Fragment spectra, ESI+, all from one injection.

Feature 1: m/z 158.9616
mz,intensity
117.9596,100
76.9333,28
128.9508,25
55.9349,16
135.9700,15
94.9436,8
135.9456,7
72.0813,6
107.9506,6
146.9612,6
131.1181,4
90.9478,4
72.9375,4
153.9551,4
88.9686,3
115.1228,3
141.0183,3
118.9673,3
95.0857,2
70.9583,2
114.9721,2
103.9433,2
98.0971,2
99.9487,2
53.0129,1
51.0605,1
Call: Likely inorganic or metal-containing ion. (p = 0.80). RT = 598 s

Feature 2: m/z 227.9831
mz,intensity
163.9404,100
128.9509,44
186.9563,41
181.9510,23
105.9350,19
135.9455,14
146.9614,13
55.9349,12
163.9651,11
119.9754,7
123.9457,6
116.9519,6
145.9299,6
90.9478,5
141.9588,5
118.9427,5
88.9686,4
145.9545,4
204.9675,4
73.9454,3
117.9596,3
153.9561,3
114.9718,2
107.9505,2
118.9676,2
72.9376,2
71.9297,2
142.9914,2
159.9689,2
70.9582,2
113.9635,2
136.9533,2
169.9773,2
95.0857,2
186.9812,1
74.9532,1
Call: Likely inorganic or metal-containing ion. (p = 0.80). RT = 602 s

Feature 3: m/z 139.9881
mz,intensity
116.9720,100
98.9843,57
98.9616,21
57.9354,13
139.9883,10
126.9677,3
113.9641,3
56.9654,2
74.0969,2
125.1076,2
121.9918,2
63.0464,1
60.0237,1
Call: Likely inorganic or metal-containing ion. (p = 0.80). RT = 605 s

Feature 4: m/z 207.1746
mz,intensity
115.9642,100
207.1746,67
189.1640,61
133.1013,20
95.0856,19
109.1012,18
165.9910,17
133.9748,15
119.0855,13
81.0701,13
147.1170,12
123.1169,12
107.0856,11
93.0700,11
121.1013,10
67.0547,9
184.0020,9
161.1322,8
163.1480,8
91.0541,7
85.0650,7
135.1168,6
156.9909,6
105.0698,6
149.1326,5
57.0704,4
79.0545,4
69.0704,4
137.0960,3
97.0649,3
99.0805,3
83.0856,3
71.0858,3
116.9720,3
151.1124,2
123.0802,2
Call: Mass differences fit H2O to 189.1640. Fragments: 189.1640 C14H21+, 133.1013 C10H13+, 95.0856 C7H11+. Likely formula C14H22O ([M+H]+, ion C14H23O+). (p = 0.88). RT = 607 s

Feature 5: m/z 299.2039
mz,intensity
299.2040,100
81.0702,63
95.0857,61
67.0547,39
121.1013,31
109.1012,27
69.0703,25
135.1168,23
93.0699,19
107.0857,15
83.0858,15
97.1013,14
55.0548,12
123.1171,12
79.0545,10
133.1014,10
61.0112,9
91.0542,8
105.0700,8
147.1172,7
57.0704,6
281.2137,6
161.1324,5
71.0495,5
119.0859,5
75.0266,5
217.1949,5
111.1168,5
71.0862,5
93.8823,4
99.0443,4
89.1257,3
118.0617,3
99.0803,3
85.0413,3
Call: Low-mass fragments fit 121.1013 C9H13+, 109.1012 C8H13+, 95.0857 C7H11+, 81.0702 C6H9+, 67.0547 C5H7+. Candidate ion formulas, none certain: C17H31O2S+ (score 0.22, explains 100%). RT = 609 s

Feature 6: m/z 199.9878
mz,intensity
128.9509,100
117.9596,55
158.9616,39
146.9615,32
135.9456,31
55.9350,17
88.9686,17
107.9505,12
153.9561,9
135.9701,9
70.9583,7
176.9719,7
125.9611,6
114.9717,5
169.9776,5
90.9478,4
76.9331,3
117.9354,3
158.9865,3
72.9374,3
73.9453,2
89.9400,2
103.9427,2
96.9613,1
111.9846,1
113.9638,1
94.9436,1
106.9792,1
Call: Likely inorganic or metal-containing ion. (p = 0.80). RT = 610 s

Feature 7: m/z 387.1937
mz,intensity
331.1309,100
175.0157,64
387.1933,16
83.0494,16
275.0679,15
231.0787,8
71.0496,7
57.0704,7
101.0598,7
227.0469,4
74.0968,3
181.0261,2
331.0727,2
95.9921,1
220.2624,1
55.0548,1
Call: Mass differences fit C4H8 to 331.1309. Fragment formulas: 83.0494 C5H7O+, 71.0496 C4H7O+. Best ion formula, uncertain: C21H27N2O5+. RT = 610 s

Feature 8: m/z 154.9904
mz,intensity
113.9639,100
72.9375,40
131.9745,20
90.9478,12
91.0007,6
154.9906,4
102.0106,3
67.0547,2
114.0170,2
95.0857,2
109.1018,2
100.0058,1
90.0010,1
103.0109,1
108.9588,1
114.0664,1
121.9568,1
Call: Likely inorganic or metal-containing ion. (p = 0.80). RT = 611 s

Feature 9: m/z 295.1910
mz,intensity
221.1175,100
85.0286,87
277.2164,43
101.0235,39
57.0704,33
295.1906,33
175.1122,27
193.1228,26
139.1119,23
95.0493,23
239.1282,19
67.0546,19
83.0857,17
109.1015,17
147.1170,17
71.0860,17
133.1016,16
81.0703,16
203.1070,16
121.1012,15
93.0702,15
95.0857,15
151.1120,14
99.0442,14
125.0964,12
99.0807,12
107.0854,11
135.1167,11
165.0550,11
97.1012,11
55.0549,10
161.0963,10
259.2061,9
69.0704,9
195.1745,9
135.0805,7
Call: Mass differences fit C4H8 to 239.1282. Assigned ions: 221.1175 C13H17O3+, 193.1228 C12H17O2+, 175.1122 C12H15O+, 101.0235 C4H5O3+, 85.0286 C4H5O2+, 57.0704 C4H9+. Likely formula C17H26O4 ([M+H]+, ion C17H27O4+). (p = 0.83). RT = 612 s

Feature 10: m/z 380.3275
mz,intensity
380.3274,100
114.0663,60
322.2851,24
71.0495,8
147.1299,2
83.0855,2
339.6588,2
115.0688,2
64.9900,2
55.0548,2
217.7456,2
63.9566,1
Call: Peaks explained: 322.2851 C19H36N3O+, 114.0663 C4H8N3O+, 71.0495 C4H7O+. Likely formula C22H41N3O2 ([M+H]+, ion C22H42N3O2+). (p = 0.81). RT = 617 s

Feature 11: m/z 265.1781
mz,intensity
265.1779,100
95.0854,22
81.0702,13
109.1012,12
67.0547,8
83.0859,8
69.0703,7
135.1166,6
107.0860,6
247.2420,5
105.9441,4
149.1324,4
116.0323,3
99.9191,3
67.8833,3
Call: Main product ions: 109.1012 C8H13+, 95.0854 C7H11+, 83.0859 C6H11+, 81.0702 C6H9+, 69.0703 C5H9+, 67.0547 C5H7+. Best ion formula, uncertain: C14H26NaO3+. (p = 0.59). RT = 618 s

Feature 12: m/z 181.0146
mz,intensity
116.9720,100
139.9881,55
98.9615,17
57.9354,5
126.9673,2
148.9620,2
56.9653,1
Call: Likely inorganic or metal-containing ion. (p = 0.80). RT = 619 s

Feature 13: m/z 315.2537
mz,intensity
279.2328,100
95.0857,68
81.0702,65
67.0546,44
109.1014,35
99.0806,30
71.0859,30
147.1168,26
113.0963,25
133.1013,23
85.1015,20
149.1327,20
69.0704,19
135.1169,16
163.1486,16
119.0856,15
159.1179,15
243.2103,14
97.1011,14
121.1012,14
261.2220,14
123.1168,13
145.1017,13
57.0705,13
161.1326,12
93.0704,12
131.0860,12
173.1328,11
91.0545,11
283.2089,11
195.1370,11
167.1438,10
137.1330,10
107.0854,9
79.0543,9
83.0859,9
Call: Mass differences fit 2 H2O to 279.2328, 3 H2O to 261.2220. Peaks explained: 279.2328 C18H31O2+, 95.0857 C7H11+, 81.0702 C6H9+. Likely formula C18H34O4 ([M+H]+, ion C18H35O4+). Class: Fatty Acyls. (p = 0.93). RT = 621 s

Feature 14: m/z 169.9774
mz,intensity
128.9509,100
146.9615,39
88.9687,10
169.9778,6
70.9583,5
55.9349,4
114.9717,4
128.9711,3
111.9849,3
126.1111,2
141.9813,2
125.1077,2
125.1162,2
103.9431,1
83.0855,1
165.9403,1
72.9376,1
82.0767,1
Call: Likely inorganic or metal-containing ion. (p = 0.80). RT = 629 s

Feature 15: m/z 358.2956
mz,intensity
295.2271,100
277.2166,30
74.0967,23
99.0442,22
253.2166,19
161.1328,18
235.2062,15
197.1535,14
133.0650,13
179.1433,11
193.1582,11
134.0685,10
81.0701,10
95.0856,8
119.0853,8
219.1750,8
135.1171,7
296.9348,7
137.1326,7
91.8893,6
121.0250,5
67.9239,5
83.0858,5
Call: Fragment formulas: 295.2271 C18H31O3+, 277.2166 C18H29O2+, 253.2166 C16H29O2+, 197.1535 C12H21O2+, 161.1328 C12H17+, 99.0442 C5H7O2+. Best ion formula, uncertain: C20H40NO4+. (p = 0.68). RT = 631 s

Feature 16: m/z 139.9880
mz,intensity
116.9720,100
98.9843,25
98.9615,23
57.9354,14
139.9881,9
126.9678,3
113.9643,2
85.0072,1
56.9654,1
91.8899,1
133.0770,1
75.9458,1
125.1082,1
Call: Likely inorganic or metal-containing ion. (p = 0.80). RT = 631 s

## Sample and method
MS platform: Q Exactive
Sample metadata: method: reverse phase C18, positive ESI, Q Exactive; material: Beef; extract: methanol-water 1:1
Title: Burger ingredients common human diet
Repository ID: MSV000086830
